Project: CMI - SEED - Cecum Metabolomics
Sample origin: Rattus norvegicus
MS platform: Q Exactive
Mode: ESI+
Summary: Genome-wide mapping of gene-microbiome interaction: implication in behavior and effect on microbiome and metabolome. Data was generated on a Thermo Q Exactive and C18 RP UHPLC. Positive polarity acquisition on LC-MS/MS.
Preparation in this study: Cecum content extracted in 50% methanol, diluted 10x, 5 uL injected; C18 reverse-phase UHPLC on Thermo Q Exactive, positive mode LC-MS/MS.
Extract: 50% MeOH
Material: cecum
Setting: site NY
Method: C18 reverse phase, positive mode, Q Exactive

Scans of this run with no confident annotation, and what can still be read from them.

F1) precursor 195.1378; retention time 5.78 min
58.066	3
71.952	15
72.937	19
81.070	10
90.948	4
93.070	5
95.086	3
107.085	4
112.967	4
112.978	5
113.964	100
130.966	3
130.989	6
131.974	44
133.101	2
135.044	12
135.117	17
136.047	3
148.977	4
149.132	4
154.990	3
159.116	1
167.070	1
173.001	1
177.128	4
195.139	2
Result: Neutral losses: C2H4O2 to 135.117. Ion C12H19O2+, likely [M+H]+ of C12H18O2; structure open. Much of the strong signal is not assigned to this ion.

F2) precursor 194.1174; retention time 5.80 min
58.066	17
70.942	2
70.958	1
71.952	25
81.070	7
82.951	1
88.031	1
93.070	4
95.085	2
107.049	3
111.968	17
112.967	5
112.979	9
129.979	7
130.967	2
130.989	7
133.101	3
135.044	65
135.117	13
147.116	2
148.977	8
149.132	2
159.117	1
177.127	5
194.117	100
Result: Neutral losses: C3H9N to 135.044. Main product ions: 135.117 C10H15+, 135.044 C8H7O2+, 58.066 C3H8N+. Ion C11H16NO2+, likely [M]+ of C11H16NO2; structure open. (p = 0.79).
Ranked candidates for C11H16NO2 [M]+: (4-carboxyphenyl)methyl-trimethylazanium, C[N+](C)(C)Cc1ccc(C(=O)O)cc1 (0.48); (3-carboxyphenyl)methyl-trimethylazanium, C[N+](C)(C)Cc1cccc(C(=O)O)c1 (0.03); not listed (0.49)

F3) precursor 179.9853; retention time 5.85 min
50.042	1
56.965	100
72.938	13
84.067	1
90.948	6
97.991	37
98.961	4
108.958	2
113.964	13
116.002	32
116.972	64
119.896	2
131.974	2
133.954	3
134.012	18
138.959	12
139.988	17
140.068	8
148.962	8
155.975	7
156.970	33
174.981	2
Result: Likely inorganic or metal-containing ion. (p = 0.80)

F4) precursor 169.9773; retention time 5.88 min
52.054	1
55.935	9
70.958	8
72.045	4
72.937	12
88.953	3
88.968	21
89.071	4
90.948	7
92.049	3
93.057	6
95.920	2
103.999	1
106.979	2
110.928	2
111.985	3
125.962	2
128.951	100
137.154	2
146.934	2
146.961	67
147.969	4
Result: Likely inorganic or metal-containing ion. (p = 0.80)

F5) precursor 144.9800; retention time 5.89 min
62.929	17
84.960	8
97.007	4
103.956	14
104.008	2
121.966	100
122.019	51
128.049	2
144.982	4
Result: Likely inorganic or metal-containing ion. (p = 0.80)

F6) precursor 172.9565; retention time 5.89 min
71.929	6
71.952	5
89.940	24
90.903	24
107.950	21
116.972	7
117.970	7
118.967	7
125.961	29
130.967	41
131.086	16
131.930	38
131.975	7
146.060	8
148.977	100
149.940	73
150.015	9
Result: Likely inorganic or metal-containing ion. (p = 0.80)

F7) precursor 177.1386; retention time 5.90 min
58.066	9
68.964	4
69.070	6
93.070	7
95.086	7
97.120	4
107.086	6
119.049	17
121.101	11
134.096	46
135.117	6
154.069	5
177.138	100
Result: Fragment formulas: 134.096 C9H12N+, 121.101 C9H13+, 95.086 C7H11+, 58.066 C3H8N+. Ion C11H17N2+, likely [M+H]+ of C11H16N2; structure open. (p = 0.88).
Ranked candidates for C11H16N2 [M+H]+: 1-(3-Methylphenyl)piperazine, Cc1cccc(N2CCNCC2)c1 (0.10); 1-(4-methylphenyl)piperazine, Cc1ccc(N2CCNCC2)cc1 (0.06); Ortho-Methylphenylpiperazine, Cc1ccccc1N1CCNCC1 (0.04); not listed (0.80)

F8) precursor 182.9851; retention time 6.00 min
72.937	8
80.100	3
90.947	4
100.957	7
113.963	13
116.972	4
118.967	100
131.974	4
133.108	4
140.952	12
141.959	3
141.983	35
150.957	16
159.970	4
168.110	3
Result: Likely inorganic or metal-containing ion. (p = 0.80)

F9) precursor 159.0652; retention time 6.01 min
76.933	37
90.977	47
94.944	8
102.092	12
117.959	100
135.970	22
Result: Likely inorganic or metal-containing ion. (p = 0.80)

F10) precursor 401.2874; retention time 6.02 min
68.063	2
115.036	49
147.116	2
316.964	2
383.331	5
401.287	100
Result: Ion C20H42NaO6+, likely [M+Na]+ of C20H42O6; structure open. A better scan would help confirm this. (p = 0.80)

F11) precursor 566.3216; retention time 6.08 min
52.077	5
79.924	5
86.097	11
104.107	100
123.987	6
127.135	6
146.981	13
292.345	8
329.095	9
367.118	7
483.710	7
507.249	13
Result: Neutral losses: C3H9N to 507.249. Peaks explained: 507.249 C25H41NaO7P+, 146.981 C2H5NaO4P+, 104.107 C5H14NO+, 86.097 C5H12N+. A weak lead: LPC 20:4, C28H50NO7P, [M+Na]+. (p = 0.53)

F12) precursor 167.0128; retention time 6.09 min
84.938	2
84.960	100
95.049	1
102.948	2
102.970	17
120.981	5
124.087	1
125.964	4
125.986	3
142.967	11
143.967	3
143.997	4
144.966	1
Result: Likely inorganic or metal-containing ion. (p = 0.80)

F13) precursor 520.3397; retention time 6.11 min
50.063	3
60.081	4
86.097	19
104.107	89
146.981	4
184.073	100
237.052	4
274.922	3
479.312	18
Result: A weak lead: LPC 18:2, C26H50NO7P, [M+H]+. (p = 0.55)

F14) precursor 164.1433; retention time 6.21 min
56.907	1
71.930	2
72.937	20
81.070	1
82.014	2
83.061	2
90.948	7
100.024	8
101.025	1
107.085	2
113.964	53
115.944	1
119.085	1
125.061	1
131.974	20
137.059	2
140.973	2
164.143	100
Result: Likely inorganic or metal-containing ion. (p = 0.80)

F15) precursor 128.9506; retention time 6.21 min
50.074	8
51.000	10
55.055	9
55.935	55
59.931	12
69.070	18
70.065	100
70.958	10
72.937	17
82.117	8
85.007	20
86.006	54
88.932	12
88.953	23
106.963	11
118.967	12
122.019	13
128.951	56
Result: Probably not a sample metabolite as such: iron adduct ion, FeC2H3NO2+. A better scan would help confirm this. (p = 0.95)

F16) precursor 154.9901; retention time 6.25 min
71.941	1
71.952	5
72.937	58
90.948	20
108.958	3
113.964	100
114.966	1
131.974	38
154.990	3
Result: Likely inorganic or metal-containing ion. (p = 0.80)
